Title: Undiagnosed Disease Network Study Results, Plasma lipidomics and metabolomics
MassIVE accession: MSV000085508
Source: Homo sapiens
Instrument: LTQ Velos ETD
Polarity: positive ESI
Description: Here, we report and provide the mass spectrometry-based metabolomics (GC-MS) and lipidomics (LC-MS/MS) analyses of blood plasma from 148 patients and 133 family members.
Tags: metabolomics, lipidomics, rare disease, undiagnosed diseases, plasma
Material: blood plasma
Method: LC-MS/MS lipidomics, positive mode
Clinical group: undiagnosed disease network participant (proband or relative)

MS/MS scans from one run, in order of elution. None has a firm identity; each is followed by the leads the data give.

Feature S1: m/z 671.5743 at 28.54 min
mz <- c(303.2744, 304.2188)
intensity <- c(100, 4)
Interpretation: Ion formula C45H76NaO2+; adduct and structure open. This scan alone may not settle the call.

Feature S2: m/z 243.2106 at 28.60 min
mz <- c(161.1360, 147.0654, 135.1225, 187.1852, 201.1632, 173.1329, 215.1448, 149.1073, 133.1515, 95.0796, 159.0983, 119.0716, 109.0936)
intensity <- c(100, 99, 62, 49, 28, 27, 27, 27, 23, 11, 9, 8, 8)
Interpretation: Ion formula C18H27+; adduct and structure open. This scan alone may not settle the call. Much of the strong signal is not assigned to this ion.

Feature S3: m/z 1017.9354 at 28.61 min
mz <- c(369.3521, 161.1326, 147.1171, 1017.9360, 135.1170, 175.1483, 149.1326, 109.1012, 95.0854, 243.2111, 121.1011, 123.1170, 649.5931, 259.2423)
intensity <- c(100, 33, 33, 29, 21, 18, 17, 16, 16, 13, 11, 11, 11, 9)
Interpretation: Fragments with one fitting formula: 161.1326 C12H17+, 149.1326 C11H17+, 147.1171 C11H15+, 135.1170 C10H15+, 123.1170 C9H15+, 121.1011 C9H13+, 109.1012 C8H13+, 95.0854 C7H11+. No formula scored well. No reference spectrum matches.

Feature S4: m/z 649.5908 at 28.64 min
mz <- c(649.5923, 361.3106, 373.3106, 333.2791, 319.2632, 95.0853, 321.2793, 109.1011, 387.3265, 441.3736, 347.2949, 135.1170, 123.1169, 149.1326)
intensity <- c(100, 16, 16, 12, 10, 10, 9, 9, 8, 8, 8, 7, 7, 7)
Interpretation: A weak lead: CE 18:2, C45H76O2, [M+H]+. Estimated probability 0.51.
Peaks: m/z 95.0853 C7H11+; m/z 109.1011 C8H13+; m/z 123.1169 C9H15+; m/z 135.1170 C10H15+; m/z 149.1326 C11H17+; m/z 319.2632 C21H35O2+; m/z 321.2793 C21H37O2+; m/z 333.2791 C22H37O2+; m/z 347.2949 C23H39O2+; m/z 361.3106 C24H41O2+; m/z 373.3106 C25H41O2+; m/z 387.3265 C26H43O2+; m/z 441.3736 C30H49O2+; m/z 649.5923 C45H77O2+ precursor

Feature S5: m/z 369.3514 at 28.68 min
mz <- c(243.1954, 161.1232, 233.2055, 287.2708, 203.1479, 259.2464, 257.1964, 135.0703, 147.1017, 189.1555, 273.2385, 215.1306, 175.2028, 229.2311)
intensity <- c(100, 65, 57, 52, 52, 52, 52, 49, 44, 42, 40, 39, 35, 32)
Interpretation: Ion formula C27H45+; adduct and structure open. This scan alone may not settle the call. Much of the strong signal is not assigned to this ion.

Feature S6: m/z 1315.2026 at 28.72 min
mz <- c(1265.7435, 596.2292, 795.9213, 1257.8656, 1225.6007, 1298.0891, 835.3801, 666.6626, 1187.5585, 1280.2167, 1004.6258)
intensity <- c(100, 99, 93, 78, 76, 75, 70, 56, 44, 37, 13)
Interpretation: Ion formula C90H156NO4+; adduct and structure open. Another ion of the same compound would help confirm this.

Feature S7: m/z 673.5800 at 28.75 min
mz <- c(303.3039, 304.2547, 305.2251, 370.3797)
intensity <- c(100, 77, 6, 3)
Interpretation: A weak lead: CE 18:2, C45H76O2, [M+Na]+. The selected precursor is its M+2 isotope peak. Estimated probability 0.51.

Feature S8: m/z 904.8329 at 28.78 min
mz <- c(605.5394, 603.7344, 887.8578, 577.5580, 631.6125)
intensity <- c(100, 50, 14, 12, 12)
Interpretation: Tentative composition C57H110NO6+. Estimated probability 0.90.
Peaks: m/z 577.5580 C38H73O3+; m/z 605.5394 C38H71NO4+•
